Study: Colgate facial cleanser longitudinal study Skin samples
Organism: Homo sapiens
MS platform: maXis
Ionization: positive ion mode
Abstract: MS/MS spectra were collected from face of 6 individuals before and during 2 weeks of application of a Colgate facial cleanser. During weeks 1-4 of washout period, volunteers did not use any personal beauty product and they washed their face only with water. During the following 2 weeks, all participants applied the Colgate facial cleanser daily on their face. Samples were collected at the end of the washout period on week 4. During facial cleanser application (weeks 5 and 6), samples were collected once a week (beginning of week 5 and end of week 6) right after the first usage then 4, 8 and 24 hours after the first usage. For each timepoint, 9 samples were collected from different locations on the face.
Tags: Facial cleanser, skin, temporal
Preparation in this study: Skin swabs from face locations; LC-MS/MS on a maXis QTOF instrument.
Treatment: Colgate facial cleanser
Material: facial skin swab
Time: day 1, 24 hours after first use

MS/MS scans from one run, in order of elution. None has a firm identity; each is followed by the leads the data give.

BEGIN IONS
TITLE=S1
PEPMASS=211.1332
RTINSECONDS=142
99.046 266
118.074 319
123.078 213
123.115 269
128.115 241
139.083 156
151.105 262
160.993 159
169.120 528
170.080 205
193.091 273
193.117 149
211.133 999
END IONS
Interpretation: The ion is C12H19O3+. This scan alone may not settle the call. Much of the strong signal is not assigned to this ion.

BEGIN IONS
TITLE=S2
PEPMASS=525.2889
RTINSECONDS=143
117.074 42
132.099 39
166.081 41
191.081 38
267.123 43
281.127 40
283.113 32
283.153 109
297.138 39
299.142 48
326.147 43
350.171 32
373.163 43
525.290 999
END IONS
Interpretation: The ion is C22H46NaO12+. This ion alone may not settle the call.

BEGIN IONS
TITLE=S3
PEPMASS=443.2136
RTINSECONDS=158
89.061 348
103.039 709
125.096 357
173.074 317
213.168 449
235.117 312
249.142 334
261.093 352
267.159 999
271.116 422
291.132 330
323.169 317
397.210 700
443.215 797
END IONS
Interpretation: Losses from the precursor: CH2O2 to 397.210. Low-mass fragments fit 103.039 C4H7O3+, 89.061 C4H9O2+.

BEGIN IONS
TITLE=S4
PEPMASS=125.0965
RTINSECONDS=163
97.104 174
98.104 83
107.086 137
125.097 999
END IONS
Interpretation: Losses from the precursor: H2O to 107.086. Tentative composition C8H13O+. This ion alone may not settle the call.

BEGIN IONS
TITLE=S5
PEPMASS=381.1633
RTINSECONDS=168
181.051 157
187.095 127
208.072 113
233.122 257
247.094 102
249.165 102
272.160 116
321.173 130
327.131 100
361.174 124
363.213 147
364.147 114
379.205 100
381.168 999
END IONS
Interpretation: Losses from the precursor: 3 H2O to 327.131.

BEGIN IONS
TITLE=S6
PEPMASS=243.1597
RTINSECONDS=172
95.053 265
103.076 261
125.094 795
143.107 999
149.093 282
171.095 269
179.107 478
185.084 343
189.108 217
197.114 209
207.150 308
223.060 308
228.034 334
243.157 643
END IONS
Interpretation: Tentative composition C13H23O4+. This scan alone may not settle the call. Much of the strong signal is not assigned to this ion.

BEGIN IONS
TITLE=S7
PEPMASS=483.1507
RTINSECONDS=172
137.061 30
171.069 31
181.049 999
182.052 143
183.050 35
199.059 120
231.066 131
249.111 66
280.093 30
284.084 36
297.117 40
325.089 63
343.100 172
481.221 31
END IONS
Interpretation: Tentatively 4-Hydroxy-2-methoxyphenol 1-O-(6-O-syringoyl)glucoside, COc1cc(O)ccc1OC1OC(COC(=O)c2cc(OC)c(O)c(OC)c2)C(O)C(O)C1O or a related isomer (C22H26O12, [M+H]+).
Chance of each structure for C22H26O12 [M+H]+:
- 4-Hydroxy-2-methoxyphenol 1-O-(6-O-syringoyl)glucoside, COc1cc(O)ccc1OC1OC(COC(=O)c2cc(OC)c(O)c(OC)c2)C(O)C(O)C1O (20%)
- COc1cc(OC2OC(COC(=O)c3cc(OC)c(O)c(OC)c3)C(O)C(O)C2O)ccc1O (11%)
- something else (69%)

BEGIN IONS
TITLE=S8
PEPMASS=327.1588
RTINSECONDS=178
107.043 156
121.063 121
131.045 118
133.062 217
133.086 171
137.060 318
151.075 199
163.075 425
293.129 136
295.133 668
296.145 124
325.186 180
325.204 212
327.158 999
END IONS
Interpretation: Losses from the precursor: CH4O to 295.133. Peaks explained: 295.133 C19H19O3+, 163.075 C10H11O2+, 151.075 C9H11O2+, 137.060 C8H9O2+. The ion is C20H23O4+.

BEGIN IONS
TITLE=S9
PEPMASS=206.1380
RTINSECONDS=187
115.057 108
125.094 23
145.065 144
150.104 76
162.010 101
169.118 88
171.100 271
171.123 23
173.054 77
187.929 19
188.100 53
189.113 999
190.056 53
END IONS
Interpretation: Losses from the precursor: H2O + NH3 to 171.100. [M+NH4]+ of C9H16O4, probably Azelaic acid, O=C(O)CCCCCCCC(=O)O. This scan alone may not settle the call.
Chance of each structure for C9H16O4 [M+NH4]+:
- Azelaic acid, O=C(O)CCCCCCCC(=O)O (80%)
- something else (20%)

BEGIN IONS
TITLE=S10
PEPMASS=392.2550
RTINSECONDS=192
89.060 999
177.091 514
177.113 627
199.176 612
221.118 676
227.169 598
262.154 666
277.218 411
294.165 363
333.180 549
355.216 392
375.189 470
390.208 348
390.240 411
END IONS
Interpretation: Losses from the precursor: C3H9N to 333.180. Tentative composition C21H34N3O4+. This scan alone may not settle the call.

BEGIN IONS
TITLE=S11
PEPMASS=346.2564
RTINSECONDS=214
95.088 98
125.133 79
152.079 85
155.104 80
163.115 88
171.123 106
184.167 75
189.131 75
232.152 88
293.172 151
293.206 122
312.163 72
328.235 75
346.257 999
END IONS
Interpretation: Tentative composition C18H36NO5+. This scan alone may not settle the call.

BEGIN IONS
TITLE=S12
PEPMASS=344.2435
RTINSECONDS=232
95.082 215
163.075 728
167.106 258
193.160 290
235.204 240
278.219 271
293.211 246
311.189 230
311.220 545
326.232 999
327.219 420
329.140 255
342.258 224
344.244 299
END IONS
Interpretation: Losses from the precursor: H2O to 326.232. Tentative composition C18H34NO5+.

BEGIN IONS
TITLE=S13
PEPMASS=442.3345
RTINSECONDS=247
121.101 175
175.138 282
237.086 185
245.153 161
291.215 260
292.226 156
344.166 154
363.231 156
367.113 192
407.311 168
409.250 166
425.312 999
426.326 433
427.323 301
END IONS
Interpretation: Unknown.

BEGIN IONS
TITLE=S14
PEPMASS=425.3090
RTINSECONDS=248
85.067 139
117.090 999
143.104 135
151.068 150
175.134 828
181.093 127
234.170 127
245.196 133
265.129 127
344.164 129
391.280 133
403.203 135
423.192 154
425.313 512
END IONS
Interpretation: Main product ions: 175.134 C9H19O3+, 117.090 C6H13O2+. [M+H]+ of C21H44O8; best candidate, uncertain: PPG (7), CC(O)COC(C)COC(C)COC(C)COC(C)COC(C)COC(C)CO.

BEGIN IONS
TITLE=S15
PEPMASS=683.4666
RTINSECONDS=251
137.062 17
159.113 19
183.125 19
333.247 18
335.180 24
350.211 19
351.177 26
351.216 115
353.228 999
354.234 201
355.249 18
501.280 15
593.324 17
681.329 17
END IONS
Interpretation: Tentative composition C36H68NaO10+.

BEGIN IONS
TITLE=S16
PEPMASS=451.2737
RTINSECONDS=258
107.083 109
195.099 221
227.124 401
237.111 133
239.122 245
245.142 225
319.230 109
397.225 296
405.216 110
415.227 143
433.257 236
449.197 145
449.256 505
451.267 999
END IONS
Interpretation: Losses from the precursor: C5H8O4 to 319.230. Tentative composition C21H40NO9+. What was isolated is the M+1 isotope of that ion.

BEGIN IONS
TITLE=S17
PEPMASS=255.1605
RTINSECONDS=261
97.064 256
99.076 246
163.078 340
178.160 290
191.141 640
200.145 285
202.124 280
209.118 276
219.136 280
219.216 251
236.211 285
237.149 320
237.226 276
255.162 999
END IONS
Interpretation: Losses from the precursor: H2O to 237.149, C2H6O to 209.118.

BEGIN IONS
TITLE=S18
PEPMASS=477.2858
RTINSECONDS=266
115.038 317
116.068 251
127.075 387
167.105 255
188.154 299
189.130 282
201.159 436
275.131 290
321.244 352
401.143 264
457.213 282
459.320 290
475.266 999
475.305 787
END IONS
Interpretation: Not annotated.

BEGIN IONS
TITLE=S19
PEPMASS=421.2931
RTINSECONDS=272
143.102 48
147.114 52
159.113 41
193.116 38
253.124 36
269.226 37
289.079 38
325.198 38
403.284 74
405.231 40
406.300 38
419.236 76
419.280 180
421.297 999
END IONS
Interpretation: Losses from the precursor: H2O to 403.284.

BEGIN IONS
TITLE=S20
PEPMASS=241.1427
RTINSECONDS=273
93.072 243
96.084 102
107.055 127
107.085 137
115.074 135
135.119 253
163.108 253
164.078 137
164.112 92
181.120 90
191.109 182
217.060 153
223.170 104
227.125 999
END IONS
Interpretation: Tentative composition C13H21O4+. This scan alone may not settle the call. Much of the strong signal is not assigned to this ion.

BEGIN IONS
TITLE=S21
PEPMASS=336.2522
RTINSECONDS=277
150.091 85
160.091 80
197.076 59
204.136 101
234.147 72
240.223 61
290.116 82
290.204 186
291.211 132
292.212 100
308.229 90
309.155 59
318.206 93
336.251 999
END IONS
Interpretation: The ion is C20H34NO3+. This scan alone may not settle the call.

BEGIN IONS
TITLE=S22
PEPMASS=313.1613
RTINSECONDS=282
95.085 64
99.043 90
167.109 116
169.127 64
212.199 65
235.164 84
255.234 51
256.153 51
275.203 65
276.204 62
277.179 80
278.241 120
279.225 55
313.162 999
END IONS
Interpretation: Tentative composition C14H26NaO6+. The call may need more than this one scan.

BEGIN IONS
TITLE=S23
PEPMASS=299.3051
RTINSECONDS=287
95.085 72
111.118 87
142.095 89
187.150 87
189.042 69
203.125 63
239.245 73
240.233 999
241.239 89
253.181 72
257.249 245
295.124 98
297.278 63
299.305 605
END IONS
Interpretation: Losses from the precursor: C3H9N to 240.233. Likely formula C18H38N2O ([M+H]+, ion C18H39N2O+).

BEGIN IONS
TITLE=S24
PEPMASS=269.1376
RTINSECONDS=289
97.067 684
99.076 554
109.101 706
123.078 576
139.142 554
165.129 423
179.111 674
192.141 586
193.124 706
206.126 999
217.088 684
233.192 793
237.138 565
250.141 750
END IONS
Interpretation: Low-mass fragments fit 109.101 C8H13+.

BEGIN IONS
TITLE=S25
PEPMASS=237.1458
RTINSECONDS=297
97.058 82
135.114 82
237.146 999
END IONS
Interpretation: Tentative composition C12H22NaO3+. This ion alone may not settle the call.

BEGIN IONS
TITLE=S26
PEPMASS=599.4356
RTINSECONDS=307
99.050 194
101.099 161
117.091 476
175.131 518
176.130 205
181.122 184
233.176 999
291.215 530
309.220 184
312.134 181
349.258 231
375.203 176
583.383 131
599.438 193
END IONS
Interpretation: Main product ions: 349.258 C18H37O6+, 291.215 C15H31O5+, 181.122 C11H17O2+, 117.091 C6H13O2+. Tentative composition C30H63O11+.

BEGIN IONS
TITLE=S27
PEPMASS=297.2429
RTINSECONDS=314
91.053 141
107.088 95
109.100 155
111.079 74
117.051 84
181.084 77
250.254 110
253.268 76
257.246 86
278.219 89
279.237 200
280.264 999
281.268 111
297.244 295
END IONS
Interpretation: The ion is C18H33O3+. This scan alone may not settle the call. Much of the strong signal is not assigned to this ion.

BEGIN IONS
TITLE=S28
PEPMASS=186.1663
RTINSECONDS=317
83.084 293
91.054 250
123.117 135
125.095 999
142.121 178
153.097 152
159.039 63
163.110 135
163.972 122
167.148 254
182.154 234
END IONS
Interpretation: Unknown.

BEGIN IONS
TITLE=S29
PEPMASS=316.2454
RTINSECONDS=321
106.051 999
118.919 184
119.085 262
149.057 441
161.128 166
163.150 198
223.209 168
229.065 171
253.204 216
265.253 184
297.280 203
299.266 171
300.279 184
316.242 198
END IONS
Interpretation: Tentative composition C17H34NO4+. This scan alone may not settle the call. Much of the strong signal is not assigned to this ion.
